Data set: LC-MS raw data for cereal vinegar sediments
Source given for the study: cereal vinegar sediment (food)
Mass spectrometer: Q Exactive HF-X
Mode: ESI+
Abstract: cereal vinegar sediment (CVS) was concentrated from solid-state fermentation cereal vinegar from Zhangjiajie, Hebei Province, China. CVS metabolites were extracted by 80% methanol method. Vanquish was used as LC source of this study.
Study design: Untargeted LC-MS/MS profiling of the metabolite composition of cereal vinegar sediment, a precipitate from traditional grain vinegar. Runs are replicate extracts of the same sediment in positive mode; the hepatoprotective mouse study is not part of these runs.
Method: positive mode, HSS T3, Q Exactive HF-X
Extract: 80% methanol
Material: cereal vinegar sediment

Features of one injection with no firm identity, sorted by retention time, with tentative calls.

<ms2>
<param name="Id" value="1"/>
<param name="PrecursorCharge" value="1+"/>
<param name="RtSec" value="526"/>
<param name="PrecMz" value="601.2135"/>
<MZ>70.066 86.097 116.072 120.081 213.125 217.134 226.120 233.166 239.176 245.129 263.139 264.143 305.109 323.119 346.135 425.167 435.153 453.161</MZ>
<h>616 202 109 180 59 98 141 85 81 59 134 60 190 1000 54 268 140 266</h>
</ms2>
Formula candidates: C28H33N4O11+ (93% of fragment height). Low-mass fragments fit 120.081 C8H10N+, 86.097 C5H12N+, 70.066 C4H8N+.

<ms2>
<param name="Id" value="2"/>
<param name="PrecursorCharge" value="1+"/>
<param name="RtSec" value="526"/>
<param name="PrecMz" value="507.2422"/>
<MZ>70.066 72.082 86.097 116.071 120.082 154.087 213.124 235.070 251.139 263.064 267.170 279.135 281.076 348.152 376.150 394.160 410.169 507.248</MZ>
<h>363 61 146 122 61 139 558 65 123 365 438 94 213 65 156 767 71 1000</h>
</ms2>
Low-mass fragments fit 154.087 C8H12NO2+, 86.097 C5H12N+, 70.066 C4H8N+.

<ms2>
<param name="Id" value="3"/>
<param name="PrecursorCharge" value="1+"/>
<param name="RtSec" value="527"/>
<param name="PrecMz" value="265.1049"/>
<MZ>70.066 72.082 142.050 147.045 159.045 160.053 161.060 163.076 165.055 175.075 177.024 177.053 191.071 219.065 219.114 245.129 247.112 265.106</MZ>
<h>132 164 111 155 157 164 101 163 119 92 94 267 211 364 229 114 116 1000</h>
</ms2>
Neutral losses: C2H6O to 219.065. Low-mass fragments fit 142.050 C6H8NO3+, 72.082 C4H10N+, 70.066 C4H8N+.

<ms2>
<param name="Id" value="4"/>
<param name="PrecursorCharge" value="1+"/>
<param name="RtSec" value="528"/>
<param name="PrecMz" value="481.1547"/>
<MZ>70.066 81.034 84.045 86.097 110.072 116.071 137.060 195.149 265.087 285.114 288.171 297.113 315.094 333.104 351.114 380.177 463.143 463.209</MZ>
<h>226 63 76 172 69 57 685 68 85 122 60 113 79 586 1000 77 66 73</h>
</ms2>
Low-mass fragments fit 86.097 C5H12N+, 84.045 C4H6NO+, 70.066 C4H8N+.

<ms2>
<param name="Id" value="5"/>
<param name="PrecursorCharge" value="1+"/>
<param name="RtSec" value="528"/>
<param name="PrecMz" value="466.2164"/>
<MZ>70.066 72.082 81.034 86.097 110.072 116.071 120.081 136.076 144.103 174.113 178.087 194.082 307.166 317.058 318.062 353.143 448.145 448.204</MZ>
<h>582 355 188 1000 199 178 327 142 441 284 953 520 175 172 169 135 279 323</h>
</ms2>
Formula candidates: C20H33N3NaO8+ (74% of fragment height); C22H32N3O8+ (74% of fragment height). Low-mass fragments fit 144.103 C7H14NO2+, 86.097 C5H12N+, 70.066 C4H8N+.

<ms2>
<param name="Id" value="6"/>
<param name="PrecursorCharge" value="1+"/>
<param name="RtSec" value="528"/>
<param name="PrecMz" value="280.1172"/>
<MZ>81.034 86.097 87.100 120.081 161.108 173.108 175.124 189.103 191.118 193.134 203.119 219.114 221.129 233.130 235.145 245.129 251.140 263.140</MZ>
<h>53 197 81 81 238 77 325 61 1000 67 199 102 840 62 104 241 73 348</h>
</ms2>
Composition C14H18NO5+; not identified further. A better scan would help confirm this. Some main peaks are unassigned, so the spectrum may be mixed.

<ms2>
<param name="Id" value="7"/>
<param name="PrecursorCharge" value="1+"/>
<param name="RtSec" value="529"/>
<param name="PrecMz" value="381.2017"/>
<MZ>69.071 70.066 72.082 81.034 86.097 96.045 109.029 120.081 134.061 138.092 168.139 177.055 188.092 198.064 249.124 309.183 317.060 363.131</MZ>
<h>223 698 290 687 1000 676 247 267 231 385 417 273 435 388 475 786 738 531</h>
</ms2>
Low-mass fragments fit 86.097 C5H12N+, 81.034 C5H5O+, 70.066 C4H8N+.

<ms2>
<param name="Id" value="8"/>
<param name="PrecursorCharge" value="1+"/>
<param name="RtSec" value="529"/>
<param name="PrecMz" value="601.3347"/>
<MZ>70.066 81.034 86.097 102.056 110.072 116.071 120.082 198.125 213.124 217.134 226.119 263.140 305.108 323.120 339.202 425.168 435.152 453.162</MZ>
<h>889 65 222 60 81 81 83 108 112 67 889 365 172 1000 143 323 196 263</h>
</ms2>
Main product ions: 323.120 C22H15N2O+, 70.066 C4H8N+. Tentative composition C30H45N6O7+.
Chance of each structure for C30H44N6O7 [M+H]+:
  CCC(C)C(NC(=O)C(CCC(N)=O)NC(=O)C1CCCN1C(=O)C(N)Cc1ccccc1)C(=O)N1CCCC1C(=O)O (in silico): 10%
  something else: 90%
